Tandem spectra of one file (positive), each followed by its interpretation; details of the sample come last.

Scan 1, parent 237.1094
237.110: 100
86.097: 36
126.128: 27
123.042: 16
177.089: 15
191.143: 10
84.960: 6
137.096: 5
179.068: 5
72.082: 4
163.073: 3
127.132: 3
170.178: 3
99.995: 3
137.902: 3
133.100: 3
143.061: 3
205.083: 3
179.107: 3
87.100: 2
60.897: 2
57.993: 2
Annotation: Losses from the precursor: C2H4O2 to 177.089. Fragments with one fitting formula: 143.061 C9H7N2+, 137.096 C9H13O+.

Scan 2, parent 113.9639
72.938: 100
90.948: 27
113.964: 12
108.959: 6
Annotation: Likely iron adduct ion: FeC2H4NO+. Confidence 0.97.

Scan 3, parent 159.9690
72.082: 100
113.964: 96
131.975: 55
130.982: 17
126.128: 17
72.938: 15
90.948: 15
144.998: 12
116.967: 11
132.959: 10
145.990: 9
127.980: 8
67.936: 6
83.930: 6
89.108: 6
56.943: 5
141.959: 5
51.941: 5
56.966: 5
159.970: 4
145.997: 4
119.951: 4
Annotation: Reads as inorganic or metal-containing ion. Confidence 0.65.

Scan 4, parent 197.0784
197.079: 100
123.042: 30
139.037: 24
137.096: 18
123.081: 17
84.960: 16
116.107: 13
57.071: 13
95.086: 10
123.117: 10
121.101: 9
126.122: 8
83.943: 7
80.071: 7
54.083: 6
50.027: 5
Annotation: Likely formula C8H14O4 ([M+Na]+, ion C8H14NaO4+).

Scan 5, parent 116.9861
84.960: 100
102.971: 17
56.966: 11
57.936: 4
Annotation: Reads as inorganic or metal-containing ion. Confidence 0.80.

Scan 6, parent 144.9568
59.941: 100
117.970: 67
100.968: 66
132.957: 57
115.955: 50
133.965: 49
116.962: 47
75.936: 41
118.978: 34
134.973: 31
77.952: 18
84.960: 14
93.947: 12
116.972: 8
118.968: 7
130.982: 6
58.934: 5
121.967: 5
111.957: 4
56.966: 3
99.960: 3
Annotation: Reads as inorganic or metal-containing ion. Confidence 0.80.

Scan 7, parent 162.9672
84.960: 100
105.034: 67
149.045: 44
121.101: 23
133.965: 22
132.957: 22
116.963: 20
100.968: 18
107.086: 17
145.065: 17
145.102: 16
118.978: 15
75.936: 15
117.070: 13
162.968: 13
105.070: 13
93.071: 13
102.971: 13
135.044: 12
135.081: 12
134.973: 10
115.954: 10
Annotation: Reads as inorganic or metal-containing ion. Confidence 0.80.

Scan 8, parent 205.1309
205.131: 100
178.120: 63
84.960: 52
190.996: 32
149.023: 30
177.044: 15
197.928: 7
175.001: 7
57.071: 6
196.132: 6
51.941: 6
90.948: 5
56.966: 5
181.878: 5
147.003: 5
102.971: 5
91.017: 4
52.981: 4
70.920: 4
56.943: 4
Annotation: Tentative composition C10H18N2NaO+.

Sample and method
MS platform: Q Exactive
Preparation in this study: Commercial chemical standards in 96-well plate, positive-mode ESI, Q Exactive Orbitrap LC-MS/MS.
Sample: method: positive ESI, Q Exactive Orbitrap; material: HISTIDINE; run type: standard
Dataset: MSMS-Chooser - GNPS00005
Tags: MSMS-Chooser, Chemical Standards, GNPS
Accession: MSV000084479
